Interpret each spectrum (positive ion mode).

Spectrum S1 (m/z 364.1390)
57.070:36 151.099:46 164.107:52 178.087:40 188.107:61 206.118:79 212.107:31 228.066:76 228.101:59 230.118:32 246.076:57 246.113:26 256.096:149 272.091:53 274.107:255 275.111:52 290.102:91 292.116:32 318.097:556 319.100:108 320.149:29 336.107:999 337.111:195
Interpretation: C18H22NO7+; most likely C18H21NO7 as [M+H]+. No structure assigned. A better scan would help confirm this. Retention time: 1.9 min.
Peaks:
336.107 C16H18NO7+ (loss of C2H4)
318.097 C16H16NO6+ (loss of C2H6O)
290.102 C15H16NO5+ (loss of C3H6O2)
274.107 C15H16NO4+ (loss of C3H6O3)
272.091 C15H14NO4+ (loss of C3H8O3)
256.096 C15H14NO3+
246.076 C13H12NO4+
228.101 C14H14NO2+
228.066 C13H10NO3+
206.118 C12H16NO2+
188.107 C12H14NO+
164.107 C10H14NO+

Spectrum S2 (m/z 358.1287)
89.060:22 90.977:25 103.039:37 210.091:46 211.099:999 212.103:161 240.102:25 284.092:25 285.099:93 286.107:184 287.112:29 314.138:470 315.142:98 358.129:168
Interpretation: Neutral losses: CO2 to 314.138. Formula candidates: C19H20NO6+, score 0.90. The first would be C19H19NO6 as [M+H]+. If C19H20NO6+: assigned ions: 314.138 C18H20NO4+, 286.107 C16H16NO4+, 210.091 C14H12NO+. Retention time: 1.8 min.

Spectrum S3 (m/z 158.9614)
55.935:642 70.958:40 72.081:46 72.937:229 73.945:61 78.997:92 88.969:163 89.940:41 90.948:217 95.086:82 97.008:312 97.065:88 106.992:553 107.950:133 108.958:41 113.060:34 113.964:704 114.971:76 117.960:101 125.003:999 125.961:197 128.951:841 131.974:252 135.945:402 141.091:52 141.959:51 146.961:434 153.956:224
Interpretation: Reads as inorganic or metal-containing ion. Retention time: 1.6 min.

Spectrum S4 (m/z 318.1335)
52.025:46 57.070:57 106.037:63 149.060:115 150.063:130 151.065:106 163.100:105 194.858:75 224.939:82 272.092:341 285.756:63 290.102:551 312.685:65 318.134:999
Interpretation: Tentative composition C17H20NO5+. A better scan would help confirm this. Retention time: 1.7 min.
Peaks:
318.134 C17H20NO5+ precursor
290.102 C15H16NO5+ (loss of C2H4)
272.092 C15H14NO4+ (loss of C2H6O)
163.100 C10H13NO+•
149.060 C9H9O2+
57.070 C4H9+

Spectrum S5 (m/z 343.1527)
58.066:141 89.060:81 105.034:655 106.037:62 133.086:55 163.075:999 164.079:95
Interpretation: [M+H]+ of C20H22O5; best candidate, uncertain: Di(propylene glycol) dibenzoate, CC(COCC(C)OC(=O)c1ccccc1)OC(=O)c1ccccc1. Retention time: 1.8 min.
Peaks:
163.075 C10H11O2+
105.034 C7H5O+
Chance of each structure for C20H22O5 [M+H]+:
Di(propylene glycol) dibenzoate, CC(COCC(C)OC(=O)c1ccccc1)OC(=O)c1ccccc1 (0.60)
2-(2-benzoyloxypropoxy)propyl benzoate, CC(COC(=O)c1ccccc1)OCC(C)OC(=O)c1ccccc1 (0.11)
3-(3-benzoyloxypropoxy)propyl benzoate, O=C(OCCCOCCCOC(=O)c1ccccc1)c1ccccc1 (0.10)
2-(1-benzoyloxypropan-2-yloxy)propyl benzoate, CC(COC(=O)c1ccccc1)OC(C)COC(=O)c1ccccc1 (0.09)
something else (0.10)

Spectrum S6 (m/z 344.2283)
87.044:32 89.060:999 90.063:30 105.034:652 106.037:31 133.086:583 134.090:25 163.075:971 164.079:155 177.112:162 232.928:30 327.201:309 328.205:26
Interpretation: [M+NH4]+ of C14H30O8; best candidate, uncertain: heptaethylene glycol, OCCOCCOCCOCCOCCOCCOCCO. Retention time: 1.7 min.
Peaks:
327.201 C14H31O8+ (loss of NH3)
177.112 C8H17O4+
163.075 C10H11O2+
133.086 C6H13O3+
105.034 C7H5O+
89.060 C4H9O2+
Chance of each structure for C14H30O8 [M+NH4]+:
heptaethylene glycol, OCCOCCOCCOCCOCCOCCOCCO (0.59)
something else (0.41)

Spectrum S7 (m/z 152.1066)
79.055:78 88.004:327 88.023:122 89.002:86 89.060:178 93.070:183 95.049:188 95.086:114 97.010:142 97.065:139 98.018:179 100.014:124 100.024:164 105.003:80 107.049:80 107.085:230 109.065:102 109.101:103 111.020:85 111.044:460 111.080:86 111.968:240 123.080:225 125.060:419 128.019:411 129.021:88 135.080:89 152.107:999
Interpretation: Tentative composition C9H14NO+. Much of the strong signal is not assigned to this ion. Retention time: 1.7 min.

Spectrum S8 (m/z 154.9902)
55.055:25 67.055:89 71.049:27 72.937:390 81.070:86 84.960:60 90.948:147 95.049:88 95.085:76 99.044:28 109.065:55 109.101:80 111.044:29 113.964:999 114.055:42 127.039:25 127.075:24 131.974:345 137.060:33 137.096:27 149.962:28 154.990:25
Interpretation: Probably not a sample metabolite as such: iron adduct ion, FeC4H7N2O+. Retention time: 1.7 min.

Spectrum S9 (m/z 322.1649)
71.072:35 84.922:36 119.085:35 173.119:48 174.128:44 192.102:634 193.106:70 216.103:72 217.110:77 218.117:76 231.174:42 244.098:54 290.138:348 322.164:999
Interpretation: Tentative composition C17H24NO5+. Retention time: 1.7 min.
Peaks:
322.164 C17H24NO5+ precursor
290.138 C16H20NO4+ (loss of CH4O)
244.098 C14H14NO3+ (loss of C3H10O2)
231.174 C16H23O+ (loss of CHNO4)
218.117 C13H16NO2+
217.110 C13H15NO2+•
216.103 C13H14NO2+
192.102 C11H14NO2+
174.128 C12H16N+
119.085 C9H11+

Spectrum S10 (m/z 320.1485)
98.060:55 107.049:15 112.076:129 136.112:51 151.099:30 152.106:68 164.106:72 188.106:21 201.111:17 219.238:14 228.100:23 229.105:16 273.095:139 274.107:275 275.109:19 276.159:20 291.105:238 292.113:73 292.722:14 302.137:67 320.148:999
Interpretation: Neutral losses: H2O to 302.137, C2H6O to 274.107. By mass alone: 136.112 C9H14N+. Retention time: 1.8 min.

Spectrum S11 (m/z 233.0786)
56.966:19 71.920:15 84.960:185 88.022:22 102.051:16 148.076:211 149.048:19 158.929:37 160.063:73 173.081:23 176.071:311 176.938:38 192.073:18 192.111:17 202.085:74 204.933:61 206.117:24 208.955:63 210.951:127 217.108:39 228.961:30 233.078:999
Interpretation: Reads as inorganic or metal-containing ion. A better scan would help confirm this. Retention time: 1.8 min.

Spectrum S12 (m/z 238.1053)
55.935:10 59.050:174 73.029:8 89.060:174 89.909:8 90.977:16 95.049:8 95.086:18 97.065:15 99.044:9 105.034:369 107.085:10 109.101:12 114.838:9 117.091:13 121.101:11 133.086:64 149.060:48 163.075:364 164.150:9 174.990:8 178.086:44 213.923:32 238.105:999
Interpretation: By mass alone: 89.060 C4H9O2+, 59.050 C3H7O+. Often a marker: 89.060 (polyethylene glycol unit); isomers are possible. Retention time: 1.8 min.

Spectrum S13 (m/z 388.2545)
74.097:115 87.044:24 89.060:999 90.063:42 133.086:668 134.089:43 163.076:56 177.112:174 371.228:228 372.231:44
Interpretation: [M+NH4]+ of C16H34O9; best candidate, uncertain: Octaethylene glycol, OCCOCCOCCOCCOCCOCCOCCOCCO. Retention time: 1.8 min.
Peaks:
371.228 C16H35O9+ (loss of NH3)
177.112 C8H17O4+
163.076 C10H11O2+
133.086 C6H13O3+
89.060 C4H9O2+
Chance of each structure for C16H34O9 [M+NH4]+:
Octaethylene glycol, OCCOCCOCCOCCOCCOCCOCCOCCO (0.65)
something else (0.35)

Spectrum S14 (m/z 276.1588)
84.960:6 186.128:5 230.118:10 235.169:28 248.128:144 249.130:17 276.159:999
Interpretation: Tentative composition C16H22NO3+. Retention time: 1.7 min.
Peaks:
276.159 C16H22NO3+ precursor
248.128 C14H18NO3+ (loss of C2H4)
230.118 C14H16NO2+ (loss of C2H6O)

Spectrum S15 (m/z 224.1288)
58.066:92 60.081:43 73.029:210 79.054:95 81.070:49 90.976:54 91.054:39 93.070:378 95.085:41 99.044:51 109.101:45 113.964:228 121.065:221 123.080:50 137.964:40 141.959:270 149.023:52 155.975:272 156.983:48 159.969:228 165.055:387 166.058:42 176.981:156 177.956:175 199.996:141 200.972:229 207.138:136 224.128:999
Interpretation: Tentative composition C12H18NO3+. Retention time: 1.6 min.

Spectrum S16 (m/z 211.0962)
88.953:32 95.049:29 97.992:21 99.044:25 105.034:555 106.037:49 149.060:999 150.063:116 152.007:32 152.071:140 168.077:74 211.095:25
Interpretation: [M+H]+ of C11H14O4; best candidate, uncertain: 2-(2-Hydroxyethoxy)ethyl benzoate, O=C(OCCOCCO)c1ccccc1. Class: Benzene and substituted derivatives. Retention time: 1.8 min.
Peaks:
211.095 C11H15O4+ precursor
149.060 C9H9O2+ (loss of C2H6O2)
105.034 C7H5O+
Chance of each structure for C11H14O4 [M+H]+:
2-(2-Hydroxyethoxy)ethyl benzoate, O=C(OCCOCCO)c1ccccc1 (0.61)
something else (0.39)

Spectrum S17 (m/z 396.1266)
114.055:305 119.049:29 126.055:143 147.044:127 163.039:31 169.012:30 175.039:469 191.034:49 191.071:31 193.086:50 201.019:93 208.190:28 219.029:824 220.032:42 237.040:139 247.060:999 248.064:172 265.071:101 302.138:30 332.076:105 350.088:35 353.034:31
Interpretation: By mass alone: 114.055 C5H8NO2+. Formula candidates: C18H22NO9+, score 0.10. Retention time: 1.8 min.

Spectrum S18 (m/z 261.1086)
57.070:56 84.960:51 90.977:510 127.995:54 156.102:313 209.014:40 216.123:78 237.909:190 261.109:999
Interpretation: Reads as inorganic or metal-containing ion. A better scan would help confirm this. Retention time: 1.7 min.

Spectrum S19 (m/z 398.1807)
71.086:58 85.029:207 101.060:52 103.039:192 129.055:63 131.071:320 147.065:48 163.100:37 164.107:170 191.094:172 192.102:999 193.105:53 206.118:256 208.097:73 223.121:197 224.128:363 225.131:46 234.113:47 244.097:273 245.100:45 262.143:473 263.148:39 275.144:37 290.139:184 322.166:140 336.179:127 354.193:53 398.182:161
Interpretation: Formula candidates: C19H28NO8+, score 0.57. The first would be C19H24O8 as [M+NH4]+. If C19H28NO8+: assigned ions: 354.193 C18H28NO6+, 336.179 C18H26NO5+, 322.166 C17H24NO5+, 290.139 C16H20NO4+, 262.143 C15H20NO3+, 234.113 C13H16NO3+, 224.128 C12H18NO3+, 208.097 C11H14NO3+, 206.118 C12H16NO2+, 192.102 C11H14NO2+, 164.107 C10H14NO+, 147.065 C6H11O4+, 131.071 C6H11O3+, 129.055 C6H9O3+, 103.039 C4H7O3+, 101.060 C5H9O2+, 85.029 C4H5O2+, 71.086 C5H11+. Retention time: 1.6 min.

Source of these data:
Sample origin: Homo sapiens
Mass spectrometer: Q Exactive
Extract: ethanol-water (9:1)
Method: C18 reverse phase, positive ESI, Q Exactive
